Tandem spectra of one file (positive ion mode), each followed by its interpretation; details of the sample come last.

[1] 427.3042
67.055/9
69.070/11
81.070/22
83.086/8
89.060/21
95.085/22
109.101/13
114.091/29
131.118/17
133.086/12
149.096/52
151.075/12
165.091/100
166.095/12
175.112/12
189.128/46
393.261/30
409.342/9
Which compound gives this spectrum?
By mass alone: 149.096 C10H13O+, 133.086 C6H13O3+, 131.118 C6H15N2O+, 114.091 C6H12NO+, 109.101 C8H13+, 95.085 C7H11+, 89.060 C4H9O2+, 83.086 C6H11+, 81.070 C6H9+, 69.070 C5H9+, 67.055 C5H7+. Commonly read as 89.060 (polyethylene glycol unit), though other structures fit. No formula scored well. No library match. Retention time: 314 s.

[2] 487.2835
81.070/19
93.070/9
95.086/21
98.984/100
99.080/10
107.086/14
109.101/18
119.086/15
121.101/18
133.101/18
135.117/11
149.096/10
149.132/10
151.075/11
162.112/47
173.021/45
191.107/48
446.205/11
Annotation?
By mass alone: 162.112 C7H16NO3+, 149.132 C11H17+, 149.096 C10H13O+, 135.117 C10H15+, 133.101 C10H13+, 121.101 C9H13+, 119.086 C9H11+, 109.101 C8H13+, 107.086 C8H11+, 99.080 C6H11O+, 95.086 C7H11+, 93.070 C7H9+, 81.070 C6H9+. No formula scored well. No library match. Retention time: 282 s.

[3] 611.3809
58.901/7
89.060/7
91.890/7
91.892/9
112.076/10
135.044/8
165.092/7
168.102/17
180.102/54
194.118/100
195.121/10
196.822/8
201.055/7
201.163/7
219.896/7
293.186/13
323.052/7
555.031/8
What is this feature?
By mass alone: 165.092 C10H13O2+, 112.076 C6H10NO+, 89.060 C4H9O2+. No formula scored well. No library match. Retention time: 287 s.

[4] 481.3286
81.070/22 "C6H9+"
89.060/14
95.085/26 "C7H11+"
99.080/8 "C6H11O+"
107.086/12 "C8H11+"
121.101/10 "C9H13+"
123.117/12 "C9H15+"
133.086/10
149.096/22 "C10H13O+"
149.133/8 "C11H17+"
151.076/27 "C9H11O2+"
165.091/45 "C10H13O2+"
166.095/22
191.107/21 "C12H15O2+"
386.059/8
406.842/8
463.280/8
481.327/100 "C29H46NaO4+ precursor"
Identity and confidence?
Ion formula probably C29H46NaO4+. Another ion of the same compound would help confirm this. Retention time: 315 s.

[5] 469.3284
67.055/4 "C5H7+"
69.070/3 "C5H9+"
81.070/4 "C6H9+"
85.028/2 "C4H5O2+"
89.060/4
91.891/4
93.070/2 "C7H9+"
95.086/4 "C7H11+"
121.101/3 "C9H13+"
133.086/3
133.101/2 "C10H13+"
135.117/2 "C10H15+"
145.101/3 "C11H13+"
165.092/2 "C10H13O2+"
265.194/2
299.258/14 "C18H35O3+"
363.036/2
469.329/100 "C28H46NaO4+ precursor"
Identity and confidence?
Ion formula probably C28H46NaO4+. Retention time: 315 s.

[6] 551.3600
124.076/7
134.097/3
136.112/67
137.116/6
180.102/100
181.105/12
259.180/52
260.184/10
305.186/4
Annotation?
By mass alone: 136.112 C9H14N+, 124.076 C7H10NO+. No formula scored well. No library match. Retention time: 293 s.

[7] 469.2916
69.070/4 "C5H9+"
81.070/12 "C6H9+"
93.070/5 "C7H9+"
95.085/7 "C7H11+"
107.086/6 "C8H11+"
109.101/6 "C8H13+"
119.086/4 "C9H11+"
133.101/4 "C10H13+"
137.060/10 "C8H9O2+"
149.133/4 "C11H17+"
177.091/12 "C11H13O2+"
191.107/6 "C12H15O2+"
333.240/22 "C19H34NaO3+"
334.244/5
405.311/9
406.314/5
415.320/8
469.292/100 "C27H42NaO5+ precursor"
Identity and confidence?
Ion formula probably C27H42NaO5+. Another ion of the same compound would help confirm this. Retention time: 291 s.

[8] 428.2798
81.070/24 "C6H9+"
83.086/13 "C6H11+"
89.060/16
95.086/17 "C7H11+"
109.102/17 "C8H13+"
121.101/14 "C9H13+"
135.081/15 "C9H11O+"
135.117/13 "C10H15+"
149.097/13 "C10H13O+"
151.076/97 "C9H11O2+"
175.112/14 "C12H15O+"
177.091/13 "C11H13O2+"
189.128/14 "C13H17O+"
191.107/34 "C12H15O2+"
364.282/100
365.286/21
393.262/18
428.280/64 "C26H38NO4+ precursor"
Annotation?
Ion formula probably C26H38NO4+. Retention time: 311 s.

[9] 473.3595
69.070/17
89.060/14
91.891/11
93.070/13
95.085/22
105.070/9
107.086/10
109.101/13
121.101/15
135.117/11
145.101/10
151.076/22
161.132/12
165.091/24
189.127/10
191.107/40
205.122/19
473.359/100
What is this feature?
By mass alone: 165.091 C10H13O2+, 161.132 C12H17+, 151.076 C9H11O2+, 145.101 C11H13+, 135.117 C10H15+, 121.101 C9H13+, 109.101 C8H13+, 107.086 C8H11+, 105.070 C8H9+, 95.085 C7H11+, 93.070 C7H9+, 89.060 C4H9O2+, 69.070 C5H9+. Commonly read as 89.060 (polyethylene glycol unit), though other structures fit. Ranked ion formulas (unconfirmed): C25H49N2O6+ (96% of fragment height). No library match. Retention time: 314 s.

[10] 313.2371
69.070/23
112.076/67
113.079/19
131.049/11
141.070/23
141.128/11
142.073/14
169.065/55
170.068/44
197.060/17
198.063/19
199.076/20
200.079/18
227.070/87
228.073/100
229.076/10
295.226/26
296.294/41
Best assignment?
The ion is C18H33O4+. A better scan would help confirm this. Some main peaks are unassigned, so the spectrum may be mixed. Retention time: 300 s.

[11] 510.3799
81.070/3
95.086/4
109.101/4
123.117/3
149.096/17 "C10H13O+"
165.091/100 "C10H13O2+"
166.094/9
175.112/4
189.128/28 "C13H17O+"
190.131/3
203.143/4
305.248/4 "C20H33O2+"
411.362/4
What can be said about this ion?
Ion formula probably C29H52NO6+. Retention time: 317 s.

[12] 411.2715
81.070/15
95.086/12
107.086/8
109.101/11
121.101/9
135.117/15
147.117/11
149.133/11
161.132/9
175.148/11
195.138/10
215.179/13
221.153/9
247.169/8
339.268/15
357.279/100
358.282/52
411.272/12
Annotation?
By mass alone: 161.132 C12H17+, 149.133 C11H17+, 147.117 C11H15+, 135.117 C10H15+, 121.101 C9H13+, 109.101 C8H13+, 107.086 C8H11+, 95.086 C7H11+, 81.070 C6H9+. No formula scored well. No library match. Retention time: 296 s.

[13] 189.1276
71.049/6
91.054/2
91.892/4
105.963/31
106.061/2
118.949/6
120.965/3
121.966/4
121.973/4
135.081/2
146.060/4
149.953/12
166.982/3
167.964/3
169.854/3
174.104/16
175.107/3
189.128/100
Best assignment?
By mass alone: 91.054 C7H7+, 71.049 C4H7O+. No formula scored well. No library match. Retention time: 316 s.

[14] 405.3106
67.055/20 "C5H7+"
72.081/61 "C4H10N+"
81.070/30 "C6H9+"
95.086/18 "C7H11+"
109.101/24 "C8H13+"
114.091/100 "C6H12NO+"
115.087/22 "C5H11N2O+"
119.086/16 "C9H11+"
131.118/50 "C6H15N2O+"
145.101/16 "C11H13+"
157.097/17 "C7H13N2O2+"
257.189/44 "C18H25O+"
259.206/15 "C18H27O+"
325.252/21 "C23H33O+ (loss of CH8N2O2)"
346.274/14 "C22H36NO2+ (loss of C2H5NO)"
353.247/24
371.258/38
405.312/44 "C24H41N2O3+ precursor"
Which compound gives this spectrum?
C24H41N2O3+; most likely C24H40N2O3 as [M+H]+. No structure assigned. Retention time: 293 s.

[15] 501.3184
69.070/3 "C5H9+"
81.070/5 "C6H9+"
91.892/7
95.086/6 "C7H11+"
107.086/4 "C8H11+"
109.101/5 "C8H13+"
119.086/4 "C9H11+"
121.101/4 "C9H13+"
133.101/3 "C10H13+"
134.097/5
165.091/9 "C10H13O2+"
205.122/5 "C13H17O2+"
257.165/6
337.271/6 "C19H38NaO3+"
338.275/3
351.251/14 "C19H36NaO4+"
422.113/4
501.318/100 "C28H46NaO6+ precursor"
Identity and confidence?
Ion formula probably C28H46NaO6+. Retention time: 295 s.

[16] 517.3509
67.054/7 "C5H7+"
81.070/16 "C6H9+"
95.085/30 "C7H11+"
98.984/10
99.080/9 "C6H11O+"
109.101/8 "C8H13+"
119.086/8 "C9H11+"
121.101/11 "C9H13+"
137.133/7 "C10H17+"
145.101/9 "C11H13+"
147.117/9 "C11H15+"
187.148/11 "C14H19+"
221.154/7 "C14H21O2+"
223.169/21 "C14H23O2+"
246.158/9
355.069/7
497.043/7
517.352/100 "C29H50NaO6+ precursor"
What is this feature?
Ion formula probably C29H50NaO6+. Another ion of the same compound would help confirm this. Retention time: 308 s.

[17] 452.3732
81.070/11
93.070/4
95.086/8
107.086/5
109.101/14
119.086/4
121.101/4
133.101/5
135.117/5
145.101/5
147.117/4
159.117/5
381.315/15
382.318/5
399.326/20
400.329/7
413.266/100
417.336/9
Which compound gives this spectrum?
Ion formula probably C27H50NO4+. Some main peaks are unassigned, so the spectrum may be mixed. Retention time: 280 s.

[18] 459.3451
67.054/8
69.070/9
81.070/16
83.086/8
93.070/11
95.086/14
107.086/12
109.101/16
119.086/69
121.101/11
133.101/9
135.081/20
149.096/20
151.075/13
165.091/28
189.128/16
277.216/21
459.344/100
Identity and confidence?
By mass alone: 165.091 C10H13O2+, 149.096 C10H13O+, 135.081 C9H11O+, 133.101 C10H13+, 121.101 C9H13+, 119.086 C9H11+, 109.101 C8H13+, 107.086 C8H11+, 95.086 C7H11+, 93.070 C7H9+, 83.086 C6H11+, 81.070 C6H9+, 69.070 C5H9+, 67.054 C5H7+. Ranked ion formulas (unconfirmed): C29H47O4+ (100% of fragment height). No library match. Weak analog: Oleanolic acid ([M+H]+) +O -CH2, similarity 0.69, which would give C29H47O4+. Retention time: 293 s.

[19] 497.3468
67.055/27 "C5H7+"
81.070/100 "C6H9+"
83.086/31 "C6H11+"
89.060/42
93.070/27 "C7H9+"
95.086/75 "C7H11+"
99.080/48 "C6H11O+"
107.086/25 "C8H11+"
109.101/43 "C8H13+"
119.086/23 "C9H11+"
121.101/29 "C9H13+"
123.117/25 "C9H15+"
135.117/24 "C10H15+"
147.117/25 "C11H15+"
149.096/24 "C10H13O+"
159.117/23 "C12H15+"
221.154/29 "C14H21O2+"
283.175/25 "C12H27O7+"
What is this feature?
Ion formula probably C28H49O7+. A better scan would help confirm this. Retention time: 286 s.

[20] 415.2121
69.070/5 "C5H9+"
81.070/10 "C6H9+"
93.070/4 "C7H9+"
95.086/8 "C7H11+"
107.086/5 "C8H11+"
109.101/8 "C8H13+"
119.086/100 "C9H11+"
120.089/13
121.102/4 "C9H13+"
123.117/6 "C9H15+"
133.102/4 "C10H13+"
135.081/14 "C9H11O+"
135.117/6 "C10H15+"
137.060/25 "C8H9O2+"
149.096/8 "C10H13O+"
163.075/8 "C10H11O2+"
177.091/22 "C11H13O2+"
191.107/11 "C12H15O2+"
What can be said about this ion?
Ion formula probably C24H31O6+. Retention time: 291 s.

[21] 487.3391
79.054/15 "C6H7+"
81.070/14 "C6H9+"
91.892/16
93.070/26 "C7H9+"
95.086/15 "C7H11+"
109.101/16 "C8H13+"
111.080/12 "C7H11O+"
119.086/16 "C9H11+"
121.102/13 "C9H13+"
125.060/11 "C7H9O2+"
133.101/11 "C10H13+"
135.117/17 "C10H15+"
139.076/13 "C8H11O2+"
147.117/14 "C11H15+"
149.096/12 "C10H13O+"
162.113/22
191.107/15 "C12H15O2+"
487.339/100 "C28H48NaO5+ precursor"
Identity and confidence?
Ion formula probably C28H48NaO5+. Another ion of the same compound would help confirm this. Retention time: 290 s.

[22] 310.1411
57.070/9 "C4H9+"
71.086/9 "C5H11+"
81.070/17 "C6H9+"
83.086/9 "C6H11+"
93.070/7 "C7H9+"
95.086/23 "C7H11+"
107.085/10 "C8H11+"
109.101/16 "C8H13+"
121.101/13 "C9H13+"
123.081/7 "C8H11O+"
133.102/8 "C10H13+"
137.133/6 "C10H17+"
209.117/8 "C12H17O3+"
237.112/12
275.200/13
293.211/8
294.243/7
310.141/100 "C17H21NNaO3+ precursor"
What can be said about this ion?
Ion formula probably C17H21NNaO3+. Retention time: 279 s.

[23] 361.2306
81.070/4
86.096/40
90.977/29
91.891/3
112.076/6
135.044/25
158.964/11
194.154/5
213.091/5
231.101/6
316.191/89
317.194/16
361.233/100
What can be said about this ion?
By mass alone: 112.076 C6H10NO+, 86.096 C5H12N+. Commonly read as 86.096 (leucine or isoleucine immonium), though other structures fit. No formula scored well. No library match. Retention time: 307 s.

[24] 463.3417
69.070/21 "C5H9+"
81.070/14 "C6H9+"
83.086/11 "C6H11+"
95.085/10 "C7H11+"
149.096/19 "C10H13O+"
151.075/45 "C9H11O2+"
177.091/11 "C11H13O2+"
189.128/10 "C13H17O+"
191.107/21 "C12H15O2+"
195.066/14 "C10H11O4+"
205.122/12 "C13H17O2+"
209.081/10 "C11H13O4+"
223.096/13 "C12H15O4+"
237.112/17 "C13H17O4+"
251.128/10 "C14H19O4+"
445.331/100 "C28H45O4+ (loss of H2O)"
446.334/30
463.340/10 "C28H47O5+ precursor"
Best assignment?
Ion formula probably C28H47O5+. Retention time: 296 s.

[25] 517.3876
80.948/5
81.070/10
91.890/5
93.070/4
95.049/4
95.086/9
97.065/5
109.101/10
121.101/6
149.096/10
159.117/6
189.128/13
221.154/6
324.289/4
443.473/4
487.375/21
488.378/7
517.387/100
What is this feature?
By mass alone: 159.117 C12H15+, 149.096 C10H13O+, 121.101 C9H13+, 109.101 C8H13+, 97.065 C6H9O+, 95.086 C7H11+, 95.049 C6H7O+, 93.070 C7H9+, 81.070 C6H9+. No formula scored well. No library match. Retention time: 289 s.

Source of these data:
Sample origin: Homo sapiens
Mass spectrometer: Q Exactive
Study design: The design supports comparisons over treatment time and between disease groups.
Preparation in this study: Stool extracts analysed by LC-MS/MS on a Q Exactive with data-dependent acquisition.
Clinical group: Crohn's disease
Time: week 3
Material: feces
Project: Untargeted Metabolomics Samples UCSD
